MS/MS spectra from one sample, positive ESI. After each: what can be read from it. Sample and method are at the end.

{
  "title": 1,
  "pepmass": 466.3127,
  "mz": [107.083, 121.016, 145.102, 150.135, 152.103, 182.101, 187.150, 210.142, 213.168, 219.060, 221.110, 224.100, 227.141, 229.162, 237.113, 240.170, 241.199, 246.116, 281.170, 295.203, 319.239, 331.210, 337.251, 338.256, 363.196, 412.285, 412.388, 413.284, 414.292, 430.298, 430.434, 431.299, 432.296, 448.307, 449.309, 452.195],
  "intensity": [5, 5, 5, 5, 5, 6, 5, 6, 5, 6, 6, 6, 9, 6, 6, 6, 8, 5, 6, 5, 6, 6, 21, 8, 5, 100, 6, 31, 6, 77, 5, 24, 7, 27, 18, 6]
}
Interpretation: Tentatively glycocholic acid, CC(CCC(=O)NCC(=O)O)C1CCC2C3C(O)CC4CC(O)CCC4(C)C3CC(O)C12C (C26H43NO6, [M+H]+). Estimated probability 0.67. Retention time: 3.0 min.
Assigned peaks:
448.307 C26H42NO5+ (loss of H2O)
430.298 C26H40NO4+ (loss of 2 H2O)
412.285 C26H38NO3+ (loss of 3 H2O)
337.251 C24H33O+
331.210 C17H31O6+
319.239 C24H31+
237.113 C13H17O4+
227.141 C16H19O+
187.150 C14H19+
182.101 C6H16NO5+
145.102 C11H13+
Candidates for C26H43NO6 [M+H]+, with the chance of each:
glycocholic acid, CC(CCC(=O)NCC(=O)O)C1CCC2C3C(O)CC4CC(O)CCC4(C)C3CC(O)C12C: 67%
CC(CCC(=O)NCC(=O)O)C1CCC2C3(O)CCC4CC(O)CCC4(C)C3CC(O)C12C: 4%
something else: 29%

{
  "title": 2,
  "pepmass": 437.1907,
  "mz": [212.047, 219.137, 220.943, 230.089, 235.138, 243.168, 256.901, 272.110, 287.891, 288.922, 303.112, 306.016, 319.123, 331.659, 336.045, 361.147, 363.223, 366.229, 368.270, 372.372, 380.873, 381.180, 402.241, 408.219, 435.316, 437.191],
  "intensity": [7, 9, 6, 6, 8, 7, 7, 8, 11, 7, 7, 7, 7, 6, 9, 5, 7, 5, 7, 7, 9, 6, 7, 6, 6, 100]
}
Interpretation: Best ion formula, uncertain: C24H30NaO6+. This ion alone may not settle the call. Retention time: 3.9 min.

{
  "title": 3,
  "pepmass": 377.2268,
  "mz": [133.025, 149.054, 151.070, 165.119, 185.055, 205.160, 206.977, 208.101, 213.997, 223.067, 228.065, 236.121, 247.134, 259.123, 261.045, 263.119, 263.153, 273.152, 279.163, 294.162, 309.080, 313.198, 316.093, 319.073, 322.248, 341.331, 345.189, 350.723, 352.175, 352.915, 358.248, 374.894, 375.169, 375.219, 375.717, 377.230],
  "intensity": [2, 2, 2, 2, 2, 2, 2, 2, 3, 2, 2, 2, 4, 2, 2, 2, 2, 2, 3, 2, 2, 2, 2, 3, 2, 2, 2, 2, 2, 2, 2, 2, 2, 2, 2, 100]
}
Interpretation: Best ion formula, uncertain: C20H34NaO5+. This scan alone may not settle the call. Retention time: 4.0 min.

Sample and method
Organism: Cyanobacteria
Acquired on: maXis
Preparation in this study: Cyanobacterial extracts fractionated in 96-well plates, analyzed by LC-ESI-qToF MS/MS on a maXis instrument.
Method: LC-ESI-qToF MS/MS, maXis
Dataset: Cyanobacteria
